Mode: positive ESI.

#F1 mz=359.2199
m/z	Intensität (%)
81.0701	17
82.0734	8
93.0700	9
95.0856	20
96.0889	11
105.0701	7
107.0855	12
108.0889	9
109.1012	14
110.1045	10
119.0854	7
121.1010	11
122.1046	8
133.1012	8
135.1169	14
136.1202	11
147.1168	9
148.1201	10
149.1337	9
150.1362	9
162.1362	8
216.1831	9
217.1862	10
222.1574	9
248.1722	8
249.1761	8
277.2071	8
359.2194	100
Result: Ion formula probably C20H32NaO4+. This scan alone may not settle the call. Eluted at 348 s.

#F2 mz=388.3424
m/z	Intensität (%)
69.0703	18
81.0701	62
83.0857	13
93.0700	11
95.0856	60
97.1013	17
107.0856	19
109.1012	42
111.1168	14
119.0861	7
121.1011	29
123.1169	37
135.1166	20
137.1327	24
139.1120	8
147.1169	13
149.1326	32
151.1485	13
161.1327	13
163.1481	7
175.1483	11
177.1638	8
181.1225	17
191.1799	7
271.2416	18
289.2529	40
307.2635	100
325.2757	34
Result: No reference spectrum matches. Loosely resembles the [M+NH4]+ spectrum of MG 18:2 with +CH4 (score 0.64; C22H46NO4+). Formula candidates: C22H46NO4+ (score 0.88, explains 95%). If C22H46NO4+: fragments: 307.2635 C20H35O2+, 95.0856 C7H11+, 81.0701 C6H9+. Eluted at 340 s.

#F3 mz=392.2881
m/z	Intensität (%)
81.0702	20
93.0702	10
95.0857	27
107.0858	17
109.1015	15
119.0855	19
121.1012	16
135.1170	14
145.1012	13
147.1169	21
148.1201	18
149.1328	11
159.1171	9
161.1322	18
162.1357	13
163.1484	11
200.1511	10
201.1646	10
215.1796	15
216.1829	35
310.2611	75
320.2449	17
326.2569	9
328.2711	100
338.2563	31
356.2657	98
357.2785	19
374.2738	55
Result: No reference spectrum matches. No formula scored well. Losses from the precursor: 3 H2O to 338.2563, CH2O2 + H2O to 328.2711. Low-mass fragments fit 163.1484 C12H19+, 161.1322 C12H17+, 149.1328 C11H17+, 119.0855 C9H11+, 109.1015 C8H13+, 107.0858 C8H11+, 95.0857 C7H11+, 81.0702 C6H9+. Eluted at 332 s.

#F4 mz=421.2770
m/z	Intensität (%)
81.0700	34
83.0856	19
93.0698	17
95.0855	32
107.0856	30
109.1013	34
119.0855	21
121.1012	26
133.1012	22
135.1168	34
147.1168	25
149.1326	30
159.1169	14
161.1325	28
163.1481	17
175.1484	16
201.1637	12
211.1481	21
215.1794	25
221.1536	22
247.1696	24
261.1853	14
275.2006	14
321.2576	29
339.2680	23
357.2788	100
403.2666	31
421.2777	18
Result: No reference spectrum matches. Formula candidates: C25H41O3S+ (score 0.71, explains 100%). Losses from the precursor: H2O to 403.2666. Low-mass fragments fit 161.1325 C12H17+, 149.1326 C11H17+, 119.0855 C9H11+, 109.1013 C8H13+, 107.0856 C8H11+, 95.0855 C7H11+, 83.0856 C6H11+, 81.0700 C6H9+. Eluted at 329 s.

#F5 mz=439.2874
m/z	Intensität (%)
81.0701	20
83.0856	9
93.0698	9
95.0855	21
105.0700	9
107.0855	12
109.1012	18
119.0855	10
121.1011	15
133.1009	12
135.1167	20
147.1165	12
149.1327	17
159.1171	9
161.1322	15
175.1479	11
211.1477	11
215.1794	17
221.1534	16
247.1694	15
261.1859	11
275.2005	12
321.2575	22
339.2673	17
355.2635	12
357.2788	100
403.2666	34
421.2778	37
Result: Fragment formulas: 421.2778 C25H41O3S+, 357.2788 C24H37O2+. Ion formula probably C25H43O4S+. Eluted at 326 s.

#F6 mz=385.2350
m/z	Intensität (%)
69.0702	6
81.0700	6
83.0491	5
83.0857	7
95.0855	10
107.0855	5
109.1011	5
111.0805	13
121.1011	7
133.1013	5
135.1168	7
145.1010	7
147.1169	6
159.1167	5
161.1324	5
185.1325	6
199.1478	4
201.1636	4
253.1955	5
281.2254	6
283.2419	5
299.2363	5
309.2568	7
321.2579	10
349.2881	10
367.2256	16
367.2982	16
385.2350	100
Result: The ion is C22H34NaO4+. Another ion of the same compound would help confirm this. Eluted at 330 s.

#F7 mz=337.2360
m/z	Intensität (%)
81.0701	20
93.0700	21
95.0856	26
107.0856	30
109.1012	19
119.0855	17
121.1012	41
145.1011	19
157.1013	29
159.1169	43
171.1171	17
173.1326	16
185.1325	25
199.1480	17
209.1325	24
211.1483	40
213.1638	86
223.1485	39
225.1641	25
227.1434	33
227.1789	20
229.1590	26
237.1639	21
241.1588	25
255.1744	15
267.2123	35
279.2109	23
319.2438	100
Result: Peaks explained: 223.1485 C17H19+, 159.1169 C12H15+, 157.1013 C12H13+, 107.0856 C8H11+. Ion formula probably C20H33O4+. Eluted at 350 s.

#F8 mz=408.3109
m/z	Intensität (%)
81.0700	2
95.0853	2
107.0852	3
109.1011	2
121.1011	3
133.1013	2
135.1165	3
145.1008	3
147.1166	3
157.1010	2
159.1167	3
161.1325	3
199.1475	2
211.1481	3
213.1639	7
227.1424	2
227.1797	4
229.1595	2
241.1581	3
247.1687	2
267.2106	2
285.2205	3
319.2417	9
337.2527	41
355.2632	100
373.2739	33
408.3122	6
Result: Fragment formulas: 373.2739 C24H37O3+, 355.2632 C24H35O2+, 337.2527 C24H33O+, 319.2417 C24H31+, 213.1639 C16H21+. Tentatively 7alpha-hydroxy-3-oxo-5beta-cholan-24-oate, CC(CCC(=O)O)C1CCC2C3C(O)CC4CC(=O)CCC4(C)C3CCC12C or a related isomer (C24H38O4, [M+NH4]+). Likely class: Steroids and steroid derivatives. Eluted at 350 s.
Structure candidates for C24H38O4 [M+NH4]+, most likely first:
  Apocholic acid, CC(CCC(=O)O)C1CCC2=C3CCC4CC(O)CCC4(C)C3CC(O)C21C 30%
  7alpha-hydroxy-3-oxo-5beta-cholan-24-oate, CC(CCC(=O)O)C1CCC2C3C(O)CC4CC(=O)CCC4(C)C3CCC12C 12%
  none of these 58%

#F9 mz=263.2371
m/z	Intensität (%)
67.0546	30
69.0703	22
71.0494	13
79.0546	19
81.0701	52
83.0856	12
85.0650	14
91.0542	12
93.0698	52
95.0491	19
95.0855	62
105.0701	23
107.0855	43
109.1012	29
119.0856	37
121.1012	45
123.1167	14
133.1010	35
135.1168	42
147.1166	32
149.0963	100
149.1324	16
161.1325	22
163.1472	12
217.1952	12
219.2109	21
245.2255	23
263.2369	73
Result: Peaks explained: 149.0963 C10H13O+, 95.0855 C7H11+, 81.0701 C6H9+. The ion is C18H31O+. Likely class: Fatty Acyls. Eluted at 350 s.

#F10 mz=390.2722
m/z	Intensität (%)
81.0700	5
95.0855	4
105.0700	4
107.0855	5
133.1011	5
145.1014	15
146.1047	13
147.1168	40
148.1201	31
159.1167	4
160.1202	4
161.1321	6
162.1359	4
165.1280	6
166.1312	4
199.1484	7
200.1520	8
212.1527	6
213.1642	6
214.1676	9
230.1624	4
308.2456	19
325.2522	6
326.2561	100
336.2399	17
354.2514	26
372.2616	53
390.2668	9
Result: The ion is C24H37O4+. The selected precursor is its M+1 isotope peak. Eluted at 331 s.

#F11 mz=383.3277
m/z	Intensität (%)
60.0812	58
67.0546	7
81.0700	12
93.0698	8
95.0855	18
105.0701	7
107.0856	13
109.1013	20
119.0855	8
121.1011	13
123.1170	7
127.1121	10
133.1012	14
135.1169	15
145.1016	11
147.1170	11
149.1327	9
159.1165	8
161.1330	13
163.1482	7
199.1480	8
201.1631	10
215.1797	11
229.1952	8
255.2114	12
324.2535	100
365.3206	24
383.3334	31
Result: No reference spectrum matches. Formula candidates: C22H43N2O3+ (score 0.85, explains 86%). Top candidate: [M+H]+ of C22H42N2O3. If C22H43N2O3+: fragments: 324.2535 C19H34NO3+, 109.1013 C8H13+, 95.0855 C7H11+, 60.0812 C3H10N+. Losses from the precursor: C3H9N to 324.2535. Eluted at 348 s.

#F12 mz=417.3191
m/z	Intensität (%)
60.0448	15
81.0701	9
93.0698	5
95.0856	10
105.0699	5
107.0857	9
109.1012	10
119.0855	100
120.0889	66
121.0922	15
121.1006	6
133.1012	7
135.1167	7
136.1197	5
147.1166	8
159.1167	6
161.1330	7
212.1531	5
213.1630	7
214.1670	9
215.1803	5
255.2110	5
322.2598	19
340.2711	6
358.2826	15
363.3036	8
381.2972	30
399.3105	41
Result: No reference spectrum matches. No formula scored well. Losses from the precursor: 2 H2O to 381.2972. Low-mass fragments fit 161.1330 C12H17+, 159.1167 C12H15+, 119.0855 C9H11+, 109.1012 C8H13+, 107.0857 C8H11+, 95.0856 C7H11+, 81.0701 C6H9+, 60.0448 C2H6NO+. Eluted at 337 s.

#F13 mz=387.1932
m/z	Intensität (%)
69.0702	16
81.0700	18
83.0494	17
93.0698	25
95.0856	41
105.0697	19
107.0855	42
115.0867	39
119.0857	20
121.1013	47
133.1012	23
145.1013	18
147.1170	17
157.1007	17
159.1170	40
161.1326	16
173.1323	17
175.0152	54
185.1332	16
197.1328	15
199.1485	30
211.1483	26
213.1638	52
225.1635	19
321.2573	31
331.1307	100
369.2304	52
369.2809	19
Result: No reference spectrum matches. No formula scored well. Losses from the precursor: C4H8 to 331.1307. Low-mass fragments fit 159.1170 C12H15+, 119.0857 C9H11+, 115.0867 C5H11N2O+, 107.0855 C8H11+, 105.0697 C8H9+, 95.0856 C7H11+, 93.0698 C7H9+, 81.0700 C6H9+. Eluted at 332 s.

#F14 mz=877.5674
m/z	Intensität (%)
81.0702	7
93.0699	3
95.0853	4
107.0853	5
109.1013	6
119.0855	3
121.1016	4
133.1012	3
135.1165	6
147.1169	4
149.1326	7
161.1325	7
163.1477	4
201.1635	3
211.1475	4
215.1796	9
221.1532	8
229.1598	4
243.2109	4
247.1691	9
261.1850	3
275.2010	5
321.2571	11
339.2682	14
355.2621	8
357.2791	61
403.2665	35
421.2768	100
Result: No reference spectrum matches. No formula scored well. Low-mass fragments fit 161.1325 C12H17+, 149.1326 C11H17+, 109.1013 C8H13+, 81.0702 C6H9+. Eluted at 330 s.

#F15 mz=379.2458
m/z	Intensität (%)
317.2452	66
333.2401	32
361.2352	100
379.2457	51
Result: Likely formula C20H36O5 ([M+Na]+, ion C20H36NaO5+). Eluted at 346 s.

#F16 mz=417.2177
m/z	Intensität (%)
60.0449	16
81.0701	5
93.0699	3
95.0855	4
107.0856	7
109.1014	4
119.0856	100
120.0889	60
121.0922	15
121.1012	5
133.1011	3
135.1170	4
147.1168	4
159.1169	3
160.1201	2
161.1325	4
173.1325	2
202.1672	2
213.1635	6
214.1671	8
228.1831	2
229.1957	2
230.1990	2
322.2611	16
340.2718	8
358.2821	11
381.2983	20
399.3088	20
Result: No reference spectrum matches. Formula candidates: C26H29N2O3+ (score 0.31, explains 67%). Low-mass fragments fit 119.0856 C9H11+, 107.0856 C8H11+, 81.0701 C6H9+, 60.0449 C2H6NO+. Eluted at 335 s.

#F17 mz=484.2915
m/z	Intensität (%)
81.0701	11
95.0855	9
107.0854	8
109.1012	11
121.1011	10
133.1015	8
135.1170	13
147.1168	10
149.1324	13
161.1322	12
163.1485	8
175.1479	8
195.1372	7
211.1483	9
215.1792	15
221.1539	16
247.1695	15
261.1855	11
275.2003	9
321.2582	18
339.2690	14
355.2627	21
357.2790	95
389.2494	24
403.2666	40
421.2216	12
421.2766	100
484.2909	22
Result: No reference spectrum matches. Formula candidates: C26H46NO3S2+ (score 0.22, explains 91%). Low-mass fragments fit 163.1485 C12H19+, 161.1322 C12H17+, 149.1324 C11H17+, 109.1012 C8H13+, 107.0854 C8H11+, 95.0855 C7H11+, 81.0701 C6H9+. Eluted at 329 s.

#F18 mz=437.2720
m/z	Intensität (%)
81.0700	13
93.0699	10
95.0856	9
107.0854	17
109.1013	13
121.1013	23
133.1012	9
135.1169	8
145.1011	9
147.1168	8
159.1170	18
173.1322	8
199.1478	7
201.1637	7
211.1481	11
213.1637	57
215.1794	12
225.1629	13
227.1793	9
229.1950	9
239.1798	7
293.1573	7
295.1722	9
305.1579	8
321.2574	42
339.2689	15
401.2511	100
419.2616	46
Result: Peaks explained: 419.2616 C25H39O3S+, 401.2511 C25H37O2S+, 213.1637 C16H21+. Ion formula probably C25H41O4S+. Eluted at 348 s.

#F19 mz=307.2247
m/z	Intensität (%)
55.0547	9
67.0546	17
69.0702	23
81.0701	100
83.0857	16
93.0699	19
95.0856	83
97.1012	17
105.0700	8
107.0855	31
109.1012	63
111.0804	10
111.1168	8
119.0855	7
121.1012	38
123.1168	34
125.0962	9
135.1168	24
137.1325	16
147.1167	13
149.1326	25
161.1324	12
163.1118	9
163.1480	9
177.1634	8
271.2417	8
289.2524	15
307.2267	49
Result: Ion formula probably C17H32NaO3+. Another ion of the same compound would help confirm this. Eluted at 332 s.

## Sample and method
Source given for the study: environmental samples
Acquired on: Q Exactive
Method: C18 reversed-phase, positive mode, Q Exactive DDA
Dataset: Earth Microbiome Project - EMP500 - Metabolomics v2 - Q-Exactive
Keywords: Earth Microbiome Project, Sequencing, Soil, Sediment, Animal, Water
